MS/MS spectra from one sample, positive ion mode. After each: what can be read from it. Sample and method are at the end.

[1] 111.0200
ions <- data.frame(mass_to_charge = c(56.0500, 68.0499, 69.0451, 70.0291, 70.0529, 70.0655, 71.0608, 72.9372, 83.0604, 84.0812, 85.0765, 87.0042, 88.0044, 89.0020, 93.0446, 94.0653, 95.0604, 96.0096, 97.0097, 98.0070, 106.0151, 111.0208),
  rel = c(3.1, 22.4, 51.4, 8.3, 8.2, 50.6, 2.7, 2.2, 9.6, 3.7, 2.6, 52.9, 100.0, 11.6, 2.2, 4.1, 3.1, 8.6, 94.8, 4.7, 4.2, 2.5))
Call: Unassigned. Retention 5.9 min.

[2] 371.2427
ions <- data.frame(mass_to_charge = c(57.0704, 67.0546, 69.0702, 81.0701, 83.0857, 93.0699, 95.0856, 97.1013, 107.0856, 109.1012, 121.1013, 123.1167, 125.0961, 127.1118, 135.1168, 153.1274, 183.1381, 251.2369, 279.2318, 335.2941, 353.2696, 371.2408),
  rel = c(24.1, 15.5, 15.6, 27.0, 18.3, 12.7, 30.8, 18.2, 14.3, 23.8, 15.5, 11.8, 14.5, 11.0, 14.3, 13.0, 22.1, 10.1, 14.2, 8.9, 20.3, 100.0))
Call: Tentative formulas, best first: C20H35O6+, score 0.78. If right, neutral C20H34O6, [M+H]+. Assuming C20H35O6+: peaks explained: 279.2318 C18H31O2+, 251.2369 C17H31O+, 183.1381 C11H19O2+, 153.1274 C10H17O+, 135.1168 C10H15+, 127.1118 C8H15O+, 123.1167 C9H15+, 109.1012 C8H13+, 107.0856 C8H11+, 97.1013 C7H13+, 95.0856 C7H11+, 93.0699 C7H9+, 83.0857 C6H11+, 81.0701 C6H9+, 69.0702 C5H9+, 67.0546 C5H7+, 57.0704 C4H9+. Retention 5.2 min.

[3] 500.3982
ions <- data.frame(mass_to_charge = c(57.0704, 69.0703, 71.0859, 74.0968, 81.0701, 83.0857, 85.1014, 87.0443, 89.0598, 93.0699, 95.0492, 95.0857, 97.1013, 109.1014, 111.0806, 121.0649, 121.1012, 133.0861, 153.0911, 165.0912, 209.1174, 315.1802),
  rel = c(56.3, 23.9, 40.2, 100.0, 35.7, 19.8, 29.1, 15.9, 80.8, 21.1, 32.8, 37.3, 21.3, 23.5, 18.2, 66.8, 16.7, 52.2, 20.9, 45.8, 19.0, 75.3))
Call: Fragments with one fitting formula: 111.0806 C7H11O+, 109.1014 C8H13+, 97.1013 C7H13+, 95.0857 C7H11+, 93.0699 C7H9+, 89.0598 C4H9O2+, 87.0443 C4H7O2+, 85.1014 C6H13+, 83.0857 C6H11+, 81.0701 C6H9+, 74.0968 C4H12N+, 71.0859 C5H11+, 69.0703 C5H9+, 57.0704 C4H9+. Retention 5.7 min.

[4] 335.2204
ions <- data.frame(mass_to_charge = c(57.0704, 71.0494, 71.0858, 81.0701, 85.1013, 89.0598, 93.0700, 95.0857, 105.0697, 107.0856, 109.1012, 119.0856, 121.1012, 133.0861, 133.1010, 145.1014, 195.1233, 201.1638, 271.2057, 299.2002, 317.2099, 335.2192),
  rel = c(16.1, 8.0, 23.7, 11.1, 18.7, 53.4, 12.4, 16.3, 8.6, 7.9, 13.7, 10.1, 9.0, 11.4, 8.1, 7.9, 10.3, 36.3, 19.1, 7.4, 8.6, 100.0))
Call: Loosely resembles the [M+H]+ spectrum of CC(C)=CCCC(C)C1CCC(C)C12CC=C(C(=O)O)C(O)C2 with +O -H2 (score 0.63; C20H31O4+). Tentative formulas, best first: C20H31O4+, score 0.89. If right, neutral C20H30O4, [M+H]+. Assuming C20H31O4+: fragments: 317.2099 C20H29O3+, 299.2002 C20H27O2+, 271.2057 C19H27O+, 201.1638 C15H21+, 145.1014 C11H13+, 119.0856 C9H11+, 109.1012 C8H13+, 107.0856 C8H11+, 105.0697 C8H9+, 95.0857 C7H11+, 93.0700 C7H9+, 85.1013 C6H13+, 81.0701 C6H9+, 71.0858 C5H11+, 71.0494 C4H7O+, 57.0704 C4H9+. Mass differences fit H2O to 317.2099, 2 H2O to 299.2002, CH2O2 + H2O to 271.2057. Retention 5.1 min.

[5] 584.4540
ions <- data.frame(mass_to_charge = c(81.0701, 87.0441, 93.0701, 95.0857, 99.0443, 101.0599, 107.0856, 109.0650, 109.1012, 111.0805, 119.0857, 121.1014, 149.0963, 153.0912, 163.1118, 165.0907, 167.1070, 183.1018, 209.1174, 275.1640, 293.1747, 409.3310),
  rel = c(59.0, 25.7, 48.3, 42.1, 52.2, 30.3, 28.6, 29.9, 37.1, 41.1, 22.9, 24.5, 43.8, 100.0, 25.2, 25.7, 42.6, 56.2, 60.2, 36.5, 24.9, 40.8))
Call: C33H62NO7+; most likely C33H58O7 as [M+NH4]+. No structure assigned. (p = 0.88). Retention 5.9 min.
Peak formulas, by exact mass: 409.3310 = C25H45O4+ | 293.1747 = C17H25O4+ | 275.1640 = C17H23O3+ | 209.1174 = C12H17O3+ | 183.1018 = C10H15O3+ | 167.1070 = C10H15O2+ | 165.0907 = C10H13O2+ | 163.1118 = C11H15O+ | 153.0912 = C9H13O2+ | 149.0963 = C10H13O+ | 119.0857 = C9H11+ | 111.0805 = C7H11O+ | 109.1012 = C8H13+ | 109.0650 = C7H9O+ | 107.0856 = C8H11+ | 101.0599 = C5H9O2+ | 99.0443 = C5H7O2+ | 95.0857 = C7H11+ | 93.0701 = C7H9+ | 87.0441 = C4H7O2+ | 81.0701 = C6H9+

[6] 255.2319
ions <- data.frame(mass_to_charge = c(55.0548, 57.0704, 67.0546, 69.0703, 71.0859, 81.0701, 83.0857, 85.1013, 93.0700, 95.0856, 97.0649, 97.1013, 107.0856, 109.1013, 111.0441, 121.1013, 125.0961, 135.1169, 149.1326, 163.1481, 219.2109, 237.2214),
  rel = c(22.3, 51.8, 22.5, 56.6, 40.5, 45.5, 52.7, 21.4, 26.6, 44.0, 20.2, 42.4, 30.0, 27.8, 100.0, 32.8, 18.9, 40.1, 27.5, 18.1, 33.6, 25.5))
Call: The ion is C16H31O2+. (p = 1.00). Retention 5.3 min.
Peak formulas, by exact mass: 237.2214 = C16H29O+ loss of H2O | 219.2109 = C16H27+ loss of 2 H2O | 135.1169 = C10H15+ | 109.1013 = C8H13+ | 107.0856 = C8H11+ | 97.1013 = C7H13+ | 97.0649 = C6H9O+ | 95.0856 = C7H11+ | 93.0700 = C7H9+ | 85.1013 = C6H13+ | 83.0857 = C6H11+ | 81.0701 = C6H9+ | 71.0859 = C5H11+ | 69.0703 = C5H9+ | 67.0546 = C5H7+ | 57.0704 = C4H9+ | 55.0548 = C4H7+

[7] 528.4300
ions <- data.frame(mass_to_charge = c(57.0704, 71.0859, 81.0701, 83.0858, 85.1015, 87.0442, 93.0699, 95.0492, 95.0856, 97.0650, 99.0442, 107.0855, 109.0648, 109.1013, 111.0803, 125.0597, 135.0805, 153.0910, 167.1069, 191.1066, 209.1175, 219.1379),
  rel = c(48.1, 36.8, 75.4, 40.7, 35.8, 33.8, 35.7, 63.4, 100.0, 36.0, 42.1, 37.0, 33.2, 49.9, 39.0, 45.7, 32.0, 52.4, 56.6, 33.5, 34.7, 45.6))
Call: Tentative composition C30H58NO6+. (p = 0.75). Retention 5.9 min.
Peak formulas, by exact mass: 219.1379 = C14H19O2+ | 209.1175 = C12H17O3+ | 191.1066 = C12H15O2+ | 167.1069 = C10H15O2+ | 153.0910 = C9H13O2+ | 125.0597 = C7H9O2+ | 111.0803 = C7H11O+ | 109.1013 = C8H13+ | 109.0648 = C7H9O+ | 107.0855 = C8H11+ | 99.0442 = C5H7O2+ | 97.0650 = C6H9O+ | 95.0856 = C7H11+ | 95.0492 = C6H7O+ | 93.0699 = C7H9+ | 87.0442 = C4H7O2+ | 85.1015 = C6H13+ | 83.0858 = C6H11+ | 81.0701 = C6H9+ | 71.0859 = C5H11+ | 57.0704 = C4H9+

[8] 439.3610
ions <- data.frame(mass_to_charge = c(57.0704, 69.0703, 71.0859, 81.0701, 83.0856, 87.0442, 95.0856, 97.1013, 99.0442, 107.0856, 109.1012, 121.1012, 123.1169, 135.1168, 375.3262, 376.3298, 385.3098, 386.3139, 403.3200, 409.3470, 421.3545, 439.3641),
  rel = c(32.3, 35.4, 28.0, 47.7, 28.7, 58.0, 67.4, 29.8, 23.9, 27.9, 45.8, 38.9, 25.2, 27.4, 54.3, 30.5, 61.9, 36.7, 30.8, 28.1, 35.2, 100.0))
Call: Tentative composition C26H48NO4+. The selected precursor is its M+1 isotope peak. (p = 0.84). Retention 5.7 min.

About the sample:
Organism: Homo sapiens
Instrument: Q Exactive
Study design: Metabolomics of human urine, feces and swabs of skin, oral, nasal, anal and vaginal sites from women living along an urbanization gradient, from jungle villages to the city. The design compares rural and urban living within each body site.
Material: vagina
Method: C18 positive ESI, Q Exactive
Clinical group: healthy
Extract: ethanol-water (9:1)
Data set: Amerindians UrbanizationGradient
